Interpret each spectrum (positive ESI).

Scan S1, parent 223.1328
s (50-100%):
119.0857 [C9H11+]; 159.1168 [C12H15+ loss of CH2O2 + H2O]; 163.1117 [C11H15O+ loss of C2H4O2]
m (15-50%):
55.0550 [C4H7+]; 79.0548 [C6H7+]; 83.0497 [C5H7O+]; 91.0547 [C7H7+]; 93.0704 [C7H9+]; 95.0861 [C7H11+]; 105.0702 [C8H9+]; 107.0859 [C8H11+]; 117.0701 [C9H9+]; 121.1012 [C9H13+]; 123.0806 [C8H11O+]; 131.0856 [C10H11+ loss of C3H8O3]; 135.0805 [C9H11O+ loss of C4H8O2]; 135.1168 [C10H15+ loss of C3H4O3]; 137.0962 [C9H13O+ loss of C4H6O2]; 145.1012 [C11H13+ loss of C2H6O3]; 147.0806 [C10H11O+ loss of C3H8O2]; 165.0911 [C10H13O2+ loss of C3H6O]; 177.1273 [C12H17O+ loss of CH2O2]; 187.1118 [C13H15O+ loss of 2 H2O]; 205.1223 [C13H17O2+ loss of H2O]; 223.1325 [C13H19O3+ precursor]
w (0-15%):
67.0550 [C5H7+]; 69.0343 [C4H5O+]; 71.0498 [C4H7O+]; 81.0704 [C6H9+]; 84.0451; 94.0654; 95.0496 [C6H7O+]; 111.0080 [C5H3O3+]; 121.0654 [C8H9O+]; 133.1010 [C10H13+ loss of C3H6O3]; 144.0932 [C11H12+•]
Assignment: Ion C13H19O3+, likely [M+H]+ of C13H18O3; structure open. (p = 0.74). CE 27.5.

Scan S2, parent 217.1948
s (50-100%):
55.0551 [C4H7+]; 81.0705 [C6H9+]; 83.0497; 95.0860 [C7H11+]; 111.0443; 155.0702; 217.1949 [C16H25+ precursor]
m (15-50%):
67.0550 [C5H7+]; 69.0706 [C5H9+]; 79.0549 [C6H7+]; 91.0547 [C7H7+]; 93.0703 [C7H9+]; 101.0600; 105.0702 [C8H9+]; 107.0859 [C8H11+]; 109.1014 [C8H13+]; 119.0857 [C9H11+ loss of C7H14]; 121.1013 [C9H13+ loss of C7H12]; 123.1170 [C9H15+ loss of C7H10]; 129.0547; 133.1011 [C10H13+ loss of C6H12]; 135.1168 [C10H15+ loss of C6H10]; 147.1167 [C11H15+ loss of C5H10]; 161.1323 [C12H17+ loss of C4H8]; 173.0809
w (0-15%):
59.0498; 83.0862 [C6H11+]; 87.0446; 89.0240; 89.0602; 113.0600; 127.0752; 131.0856 [C10H11+ loss of C6H14]; 149.1325 [C11H17+ loss of C5H8]; 175.1480 [C13H19+ loss of C3H6]; 189.1639 [C14H21+ loss of C2H4]
Assignment: Best ion formula, uncertain: C16H25+. (p = 0.76). CE 27.5.

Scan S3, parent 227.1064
s (50-100%):
91.0547 [C7H7+]; 117.0701 [C9H9+]; 227.1065 [C15H15O2+ precursor]
m (15-50%):
115.0544 [C9H7+]; 121.0650 [C8H9O+]; 123.0442 [C7H7O2+]; 129.0699 [C10H9+ loss of C5H6O2]; 131.0856 [C10H11+ loss of C5H4O2]; 143.0854 [C11H11+ loss of C4H4O2]; 149.0597 [C9H9O2+ loss of C6H6]; 165.0700 [C13H9+ loss of C2H6O2]; 166.0776 [C13H10+•]; 167.0853 [C13H11+ loss of C2H4O2]; 212.0831 [C14H12O2+•]
w (0-15%):
55.0551 [C4H7+]; 79.0549 [C6H7+]; 93.0703 [C7H9+]; 95.0495 [C6H7O+]; 97.0290 [C5H5O2+]; 99.0446 [C5H7O2+]; 103.0546 [C8H7+]; 105.0703 [C8H9+]; 107.0493 [C7H7O+]; 128.0621; 135.0441 [C8H7O2+ loss of C7H8]; 141.0697 [C11H9+ loss of C4H6O2]; 152.0619; 157.1012 [C12H13+ loss of C3H2O2]; 177.0697 [C14H9+ loss of CH6O2]; 178.0777; 181.1013 [C14H13+ loss of CH2O2]; 194.0724 [C14H10O+•]; 195.0804 [C14H11O+ loss of CH4O]; 199.1122 [C14H15O+ loss of CO]; 209.0962 [C15H13O+ loss of H2O]; 211.0754 [C14H11O2+ loss of CH4]
Assignment: [M+H]+ of C15H14O2; best candidate, uncertain: Pinosylvin methyl ether, COc1cc(O)cc(C=Cc2ccccc2)c1. (p = 0.64). CE 27.5.
Structure candidates for C15H14O2 [M+H]+, most likely first: Pinosylvin methyl ether, COc1cc(O)cc(C=Cc2ccccc2)c1: 0.64; C=C1C(OC)=CC(=O)C1C=Cc1ccccc1: 0.04; 5-methoxy-2-[(E)-2-phenylethenyl]phenol, COc1ccc(C=Cc2ccccc2)c(O)c1: 0.03; none of these: 0.29

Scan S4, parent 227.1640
s (50-100%):
71.0499 [C4H7O+]
m (15-50%):
55.0551 [C4H7+]; 67.0550 [C5H7+]; 79.0549 [C6H7+]; 81.0706 [C6H9+]; 93.0703 [C7H9+]; 95.0860 [C7H11+]
w (0-15%):
55.0187; 69.0707 [C5H9+]; 83.0496; 83.0863 [C6H11+]; 85.0654 [C5H9O+]; 91.0547 [C7H7+]; 95.0495 [C6H7O+]; 97.0654 [C6H9O+]; 97.1017 [C7H13+]; 100.1125; 105.0703 [C8H9+]; 107.0860 [C8H11+]; 109.1016 [C8H13+]; 111.0806; 117.0701 [C9H9+]; 119.0856 [C9H11+]; 121.1013 [C9H13+]; 125.0958 [C8H13O+]; 129.0700 [C10H9+ loss of C3H14O3]; 131.0853 [C10H11+ loss of C3H12O3]; 133.1010 [C10H13+ loss of C3H10O3]; 135.1169 [C10H15+ loss of C3H8O3]; 143.0851 [C11H11+ loss of C2H12O3]; 149.1324 [C11H17+ loss of C2H6O3]; 157.1013 [C12H13+ loss of CH10O3]; 159.1171 [C12H15+ loss of CH8O3]; 171.1174; 175.1483; 185.1326
Assignment: Ion C13H23O3+, likely [M+H]+ of C13H22O3; structure open. (p = 0.73). CE 27.5.

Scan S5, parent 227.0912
s (50-100%):
140.0468 [C7H8O3+•]; 155.0702 [C8H11O3+ loss of C3H4O2]; 181.0495 [C9H9O4+ loss of C2H6O]
m (15-50%):
73.0291 [C3H5O2+]; 209.0807 [C11H13O4+ loss of H2O]
w (0-15%):
55.0187 [C3H3O+]; 55.0550; 65.0394 [C5H5+]; 67.0550 [C5H7+]; 69.0341; 79.0548; 82.0420; 85.0290 [C4H5O2+]; 85.0653; 91.0547; 93.0704; 95.0497 [C6H7O+]; 97.0653; 100.1125; 107.0858; 110.0364; 111.0442; 121.0648; 121.1013; 123.0442 [C7H7O2+]; 125.0234; 125.0600; 142.0260; 149.0957; 167.0701; 171.0651 [C8H11O4+ loss of C3H4O]; 173.0809 [C8H13O4+ loss of C3H2O]; 179.0707; 181.0842; 227.0913 [C11H15O5+ precursor]
Assignment: [M+H]+ of C11H14O5; best candidate, uncertain: COc1cc(C(=O)CCO)cc(OC)c1O. Class: Organooxygen compounds. (p = 0.67). CE 27.5.
Structure candidates for C11H14O5 [M+H]+, most likely first: COc1cc(C(=O)CCO)cc(OC)c1O: 0.67; none of these: 0.33

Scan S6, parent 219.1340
s (50-100%):
60.0453 [C2H6NO+]; 86.0971 [C5H12N+]
m (15-50%):
132.1021 [C6H14NO2+ loss of C3H5NO2]; 173.1287 [C8H17N2O2+ loss of CH2O2]
w (0-15%):
87.0448; 87.0559; 98.0606; 119.0859; 128.1074; 158.1178 [C8H16NO2+ loss of CH3NO2]; 201.1235; 203.1431; 219.1343 [C9H19N2O4+ precursor]
Assignment: Tentatively Serylleucine, CC(C)CC(NC(=O)C(N)CO)C(=O)O or a related isomer (C9H18N2O4, [M+H]+). Class: Carboxylic acids and derivatives. (p = 0.65). CE 27.5.
Structure candidates for C9H18N2O4 [M+H]+, most likely first: Serylleucine, CC(C)CC(NC(=O)C(N)CO)C(=O)O: 0.65; Ser-Ile, CCC(C)C(NC(=O)C(N)CO)C(=O)O: 0.05; none of these: 0.30

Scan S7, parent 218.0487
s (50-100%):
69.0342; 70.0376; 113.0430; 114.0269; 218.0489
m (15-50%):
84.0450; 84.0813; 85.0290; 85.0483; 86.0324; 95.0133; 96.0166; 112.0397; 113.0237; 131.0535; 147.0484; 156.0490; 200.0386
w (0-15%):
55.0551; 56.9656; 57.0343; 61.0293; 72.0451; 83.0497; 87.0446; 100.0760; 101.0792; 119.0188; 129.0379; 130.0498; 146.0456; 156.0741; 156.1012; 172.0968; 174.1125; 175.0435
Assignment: Losses from the precursor: H2O to 200.0386, HNCO to 175.0435. Fragments with one fitting formula: 130.0498 C5H8NO3+, 113.0237 C5H5O3+, 112.0397 C5H6NO2+, 100.0760 C5H10NO+, 95.0133 C5H3O2+, 87.0446 C4H7O2+, 85.0290 C4H5O2+, 84.0813 C5H10N+, 83.0497 C5H7O+. CE 27.5.

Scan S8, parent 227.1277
s (50-100%):
55.0551 [C4H7+]; 79.0547 [C6H7+]; 81.0705 [C6H9+]; 93.0705 [C7H9+]; 95.0861 [C7H11+]; 135.1167 [C10H15+ loss of C2H4O4]; 145.1009 [C11H13+ loss of CH6O4]; 163.1118 [C11H15O+ loss of CH2O2 + H2O]; 227.1266 [C12H19O4+ precursor]
m (15-50%):
55.0187 [C3H3O+]; 67.0548 [C5H7+]; 69.0706 [C5H9+]; 83.0861 [C6H11+]; 91.0546 [C7H7+]; 95.0495 [C6H7O+]; 97.1012 [C7H13+]; 98.9758; 99.0442 [C5H7O2+]; 100.1122; 103.0545 [C8H7+]; 105.0701 [C8H9+]; 107.0495 [C7H7O+]; 107.0858 [C8H11+]; 119.0859 [C9H11+]; 121.1013 [C9H13+]; 125.0962 [C8H13O+]; 143.0859 [C11H11+ loss of CH8O4]; 149.0600 [C9H9O2+ loss of C3H10O2]; 157.1006; 167.0702 [C9H11O3+ loss of C3H8O]; 171.1170; 185.1322; 212.1434
w (0-15%):
105.1265; 181.1222 [C11H17O2+ loss of CH2O2]; 222.2483
Assignment: Ion C12H19O4+, likely [M+H]+ of C12H18O4; structure open. (p = 0.84). CE 27.5.

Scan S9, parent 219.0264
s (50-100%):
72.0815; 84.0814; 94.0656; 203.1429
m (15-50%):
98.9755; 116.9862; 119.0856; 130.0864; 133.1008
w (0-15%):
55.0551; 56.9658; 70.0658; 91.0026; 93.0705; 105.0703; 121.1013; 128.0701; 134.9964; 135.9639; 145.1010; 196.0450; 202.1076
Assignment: No annotation. CE 27.5.

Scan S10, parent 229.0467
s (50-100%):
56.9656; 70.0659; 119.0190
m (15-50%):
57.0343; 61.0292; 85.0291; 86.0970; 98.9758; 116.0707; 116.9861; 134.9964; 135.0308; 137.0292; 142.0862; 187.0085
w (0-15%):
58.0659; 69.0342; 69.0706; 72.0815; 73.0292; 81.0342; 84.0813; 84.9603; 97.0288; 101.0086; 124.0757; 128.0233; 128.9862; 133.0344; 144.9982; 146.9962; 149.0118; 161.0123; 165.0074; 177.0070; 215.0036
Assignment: Fragments with one fitting formula: 124.0757 C7H10NO+, 97.0288 C5H5O2+. CE 27.5.

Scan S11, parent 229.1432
s (50-100%):
67.0550 [C5H7+]; 109.1013 [C8H13+]
m (15-50%):
57.0342 [C3H5O+]; 81.0704 [C6H9+]; 91.0547 [C7H7+]; 119.0859 [C9H11+]; 173.1170 [C9H17O3+ loss of C3H4O]; 173.1327; 229.1434 [C12H21O4+ precursor]
w (0-15%):
55.0550 [C4H7+]; 57.0706 [C4H9+]; 59.0499 [C3H7O+]; 69.0341 [C4H5O+]; 69.0706 [C5H9+]; 70.0658; 79.0549 [C6H7+]; 83.0861 [C6H11+]; 93.0703 [C7H9+]; 95.0860 [C7H11+]; 102.0920; 105.0702 [C8H9+]; 107.0495 [C7H7O+]; 107.0860 [C8H11+]; 117.0700 [C9H9+]; 121.1015 [C9H13+]; 129.0699 [C10H9+]; 131.0855 [C10H11+ loss of C2H10O4]; 133.1014 [C10H13+ loss of C2H8O4]; 137.0956 [C9H13O+ loss of C3H8O3]; 143.0854 [C11H11+ loss of CH10O4]; 145.1011 [C11H13+ loss of CH8O4]; 147.1166 [C11H15+ loss of CH6O4]; 157.1012 [C12H13+ loss of H8O4]; 159.0805 [C11H11O+ loss of CH10O3]; 159.1164; 169.1015
Assignment: Ion C12H21O4+, likely [M+H]+ of C12H20O4; structure open. (p = 0.81). CE 27.5.

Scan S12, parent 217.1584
s (50-100%):
83.0497 [C5H7O+]; 111.0443; 119.0857 [C9H11+ loss of C6H10O]; 155.0701; 217.1585 [C15H21O+ precursor]
m (15-50%):
55.0551 [C4H7+]; 69.0706 [C5H9+]; 101.0601; 105.0703 [C8H9+]; 107.0859 [C8H11+]; 129.0548; 133.1012 [C10H13+ loss of C5H8O]; 161.0961 [C11H13O+ loss of C4H8]; 173.0809
w (0-15%):
67.0550 [C5H7+]; 81.0705 [C6H9+]; 87.0445; 91.0547 [C7H7+]; 93.0702 [C7H9+]; 95.0860 [C7H11+]; 109.1016 [C8H13+]; 113.0600; 121.1014 [C9H13+ loss of C6H8O]; 127.0756; 131.0856 [C10H11+ loss of C5H10O]; 143.0854 [C11H11+ loss of C4H10O]; 145.1011 [C11H13+ loss of C4H8O]; 147.1168 [C11H15+ loss of C4H6O]; 157.1012 [C12H13+ loss of C3H8O]; 159.1168 [C12H15+ loss of C3H6O]; 173.1326 [C13H17+ loss of C2H4O]; 175.1119 [C12H15O+ loss of C3H6]; 175.1480 [C13H19+ loss of C2H2O]; 189.1637 [C14H21+ loss of CO]; 199.1481 [C15H19+ loss of H2O]; 203.0278
Assignment: Composition C15H21O+; not identified further. (p = 1.00). CE 27.5.

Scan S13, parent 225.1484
s (50-100%):
99.0445 [C5H7O2+]
m (15-50%):
71.0499 [C4H7O+]; 107.0859 [C8H11+]; 109.0652 [C7H9O+]; 121.1015 [C9H13+]; 123.0806 [C8H11O+]; 123.1170 [C9H15+]; 167.1069 [C10H15O2+ loss of C3H6O]; 183.1380 [C11H19O2+ loss of C2H2O]
w (0-15%):
55.0550 [C4H7+]; 57.0707 [C4H9+]; 59.0500 [C3H7O+]; 67.0551 [C5H7+]; 69.0707 [C5H9+]; 71.0134 [C3H3O2+]; 79.0549 [C6H7+]; 81.0706 [C6H9+]; 83.0497 [C5H7O+]; 83.0862 [C6H11+]; 91.0548 [C7H7+]; 93.0703 [C7H9+]; 95.0496; 95.0860 [C7H11+]; 97.0652 [C6H9O+]; 105.0703 [C8H9+]; 111.0810; 111.1174 [C8H15+]; 113.0963; 119.0859 [C9H11+]; 125.0963 [C8H13O+]; 139.1121; 147.1167 [C11H15+ loss of C2H6O3]; 149.0961 [C10H13O+ loss of C3H8O2]; 165.1275 [C11H17O+ loss of C2H4O2]; 207.1376 [C13H19O2+ loss of H2O]; 225.1474 [C13H21O3+ precursor]
Assignment: Ion C13H21O3+, likely [M+H]+ of C13H20O3; structure open. (p = 0.83). CE 27.5.

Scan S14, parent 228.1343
s (50-100%):
228.1343 [C10H18N3O3+ precursor]
m (15-50%):
70.0659 [C4H8N+]; 82.0658 [C5H8N+]; 111.0920 [C6H11N2+]; 127.0504 [C5H7N2O2+]
w (0-15%):
55.0187 [C3H3O+]; 56.9657; 58.0660 [C3H8N+]; 61.0293 [C2H5O2+]; 69.0343 [C4H5O+]; 72.0816 [C4H10N+]; 73.0291 [C3H5O2+]; 83.0611 [C4H7N2+]; 84.0815 [C5H10N+]; 85.0291 [C4H5O2+]; 85.0402 [C3H5N2O+]; 85.0846; 86.0970 [C5H12N+]; 88.0762 [C4H10NO+]; 97.0288 [C5H5O2+]; 97.0764 [C5H9N2+]; 98.9758; 100.0762 [C5H10NO+]; 101.0087; 116.9865; 119.0192; 137.0295; 142.0863 [C7H12NO2+ loss of C3H6N2O]; 145.0608 [C5H9N2O3+ loss of C5H9N]; 149.0122; 156.0356; 168.1134 [C8H14N3O+ loss of C2H4O2]; 174.0441; 186.0437; 187.1078 [C8H15N2O3+ loss of C2H3N]; 204.0550
Assignment: Best ion formula, uncertain: C10H18N3O3+. (p = 0.59). CE 27.5.

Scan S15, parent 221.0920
s (50-100%):
130.0652 [C9H8N+ loss of C2H5NO3]; 158.0601 [C10H8NO+ loss of CH5NO2]; 175.0866 [C10H11N2O+ loss of CH2O2]
m (15-50%):
132.0445 [C8H6NO+ loss of C3H7NO2]; 157.0760 [C10H9N2+ loss of CH2O2 + H2O]; 221.0922 [C11H13N2O3+ precursor]
w (0-15%):
94.0656 [C6H8N+]; 115.0547; 134.0601 [C8H8NO+ loss of C3H5NO2]; 147.0634; 148.0759; 160.0760; 162.0549 [C9H8NO2+ loss of C2H5NO]; 176.0704; 186.0549 [C11H8NO2+ loss of H2O + NH3]; 204.0657 [C11H10NO3+ loss of NH3]
Assignment: [M+H]+ of C11H12N2O3; best candidate, uncertain: Oxindolylalanine, NC(CC1C(=O)Nc2ccccc21)C(=O)O. Class: Indoles and derivatives. (p = 0.63). CE 27.5.
Structure candidates for C11H12N2O3 [M+H]+, most likely first: Oxindolylalanine, NC(CC1C(=O)Nc2ccccc21)C(=O)O: 0.63; O=C(O)C1CC2c3ccccc3NOC2N1: 0.04; 2-(3-amino-2-oxo-3,4-dihydro-1H-quinolin-4-yl)acetic acid, NC1C(=O)Nc2ccccc2C1CC(=O)O: 0.04; O=C(O)C1CC2(O)c3ccccc3NC2N1: 0.03; none of these: 0.26

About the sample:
Source given for the study: Sesbania cannabina
Instrument: Q Exactive
Title: Reference metabolome of Sesbania cannabina, several tissues, redundant spectra removed
